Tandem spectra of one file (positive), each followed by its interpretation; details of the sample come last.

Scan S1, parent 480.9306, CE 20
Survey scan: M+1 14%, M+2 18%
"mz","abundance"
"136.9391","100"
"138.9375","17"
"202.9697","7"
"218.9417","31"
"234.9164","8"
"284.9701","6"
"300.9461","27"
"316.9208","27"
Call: Reads as inorganic or metal-containing ion. (p = 0.80). RT = 18.3 min

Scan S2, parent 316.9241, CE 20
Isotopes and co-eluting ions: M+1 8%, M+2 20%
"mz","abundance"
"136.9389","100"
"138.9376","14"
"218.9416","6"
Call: Probably not a sample metabolite as such: salt cluster ion, C4H9O8PNaK2+. (p = 0.96). RT = 18.3 min

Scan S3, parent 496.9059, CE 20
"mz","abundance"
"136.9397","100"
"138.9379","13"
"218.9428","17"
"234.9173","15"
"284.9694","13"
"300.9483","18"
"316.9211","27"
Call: Reads as inorganic or metal-containing ion. (p = 0.80). RT = 18.3 min

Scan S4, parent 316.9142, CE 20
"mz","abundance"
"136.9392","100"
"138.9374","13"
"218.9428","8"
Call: Probably not a sample metabolite as such: salt cluster ion, C4H5N2O7Na2K2+. (p = 0.94). RT = 18.4 min

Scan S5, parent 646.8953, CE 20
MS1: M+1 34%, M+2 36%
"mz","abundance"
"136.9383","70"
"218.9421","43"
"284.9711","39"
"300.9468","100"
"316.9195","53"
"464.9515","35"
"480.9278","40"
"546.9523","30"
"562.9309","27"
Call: Reads as inorganic or metal-containing ion. (p = 0.80). RT = 18.4 min

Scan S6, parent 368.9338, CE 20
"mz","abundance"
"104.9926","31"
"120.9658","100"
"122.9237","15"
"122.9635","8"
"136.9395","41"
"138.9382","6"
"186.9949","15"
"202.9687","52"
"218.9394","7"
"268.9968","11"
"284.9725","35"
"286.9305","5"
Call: Reads as inorganic or metal-containing ion. (p = 0.80). RT = 18.3 min

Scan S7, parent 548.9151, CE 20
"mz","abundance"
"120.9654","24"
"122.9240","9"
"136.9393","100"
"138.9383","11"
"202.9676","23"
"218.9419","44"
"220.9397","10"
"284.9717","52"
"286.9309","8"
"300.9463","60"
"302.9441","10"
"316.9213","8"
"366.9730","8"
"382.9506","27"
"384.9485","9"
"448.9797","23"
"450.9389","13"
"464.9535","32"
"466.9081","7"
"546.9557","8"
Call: Reads as inorganic or metal-containing ion. (p = 0.80). RT = 18.3 min

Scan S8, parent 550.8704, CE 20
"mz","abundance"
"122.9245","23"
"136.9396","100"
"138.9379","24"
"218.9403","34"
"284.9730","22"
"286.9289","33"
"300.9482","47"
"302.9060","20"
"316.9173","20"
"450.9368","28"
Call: Reads as inorganic or metal-containing ion. (p = 0.80) The spectrum may be mixed. RT = 18.4 min

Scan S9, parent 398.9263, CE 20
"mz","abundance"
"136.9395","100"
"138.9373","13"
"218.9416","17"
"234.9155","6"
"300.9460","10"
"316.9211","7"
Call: Reads as inorganic or metal-containing ion. (p = 0.80). RT = 18.4 min

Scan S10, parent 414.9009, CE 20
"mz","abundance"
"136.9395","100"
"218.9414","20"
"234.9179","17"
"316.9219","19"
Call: Reads as inorganic or metal-containing ion. (p = 0.80). RT = 18.4 min

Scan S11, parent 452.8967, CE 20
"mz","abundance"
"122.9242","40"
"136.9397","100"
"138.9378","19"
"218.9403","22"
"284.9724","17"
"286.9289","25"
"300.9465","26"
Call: Reads as inorganic or metal-containing ion. (p = 0.80). RT = 18.4 min

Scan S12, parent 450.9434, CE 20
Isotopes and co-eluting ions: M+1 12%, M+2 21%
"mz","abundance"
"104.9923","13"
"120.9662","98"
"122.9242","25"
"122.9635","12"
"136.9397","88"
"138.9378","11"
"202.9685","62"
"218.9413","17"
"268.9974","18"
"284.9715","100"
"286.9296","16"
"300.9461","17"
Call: Reads as inorganic or metal-containing ion. (p = 0.80). RT = 18.3 min

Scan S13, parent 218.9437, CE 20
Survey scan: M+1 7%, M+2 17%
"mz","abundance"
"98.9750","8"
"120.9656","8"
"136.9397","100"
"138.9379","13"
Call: Probably not a sample metabolite as such: salt cluster ion, C2H6O6PNaK+. A better scan would help confirm this. (p = 0.95). RT = 18.3 min

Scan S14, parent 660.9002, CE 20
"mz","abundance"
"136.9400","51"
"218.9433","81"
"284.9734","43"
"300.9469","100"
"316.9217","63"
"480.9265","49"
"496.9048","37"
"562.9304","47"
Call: Reads as inorganic or metal-containing ion. (p = 0.80). RT = 18.3 min

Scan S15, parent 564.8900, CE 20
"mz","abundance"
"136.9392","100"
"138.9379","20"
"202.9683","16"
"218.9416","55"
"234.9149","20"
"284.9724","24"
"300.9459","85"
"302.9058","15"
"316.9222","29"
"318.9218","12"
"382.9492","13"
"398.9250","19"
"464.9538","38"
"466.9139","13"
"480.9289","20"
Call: Reads as inorganic or metal-containing ion. (p = 0.80). RT = 18.3 min

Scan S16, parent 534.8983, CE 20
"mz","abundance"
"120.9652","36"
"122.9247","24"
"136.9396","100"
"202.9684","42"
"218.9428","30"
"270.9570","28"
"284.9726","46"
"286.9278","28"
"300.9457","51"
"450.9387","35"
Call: Reads as inorganic or metal-containing ion. (p = 0.80). RT = 18.4 min

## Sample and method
Source: Homo sapiens
Mass spectrometer: Bruker Impact II QqTOF
Run details: material: serum; method: HILIC; SeQuant ZIC-pHILIC Column; Bruker Impact II QqTOF; clinical group: compensated NAFLD-related cirrhosis; chromatography: HILIC; SeQuant ZIC-pHILIC Column
Project: Cirrhosis-related metabolomics study
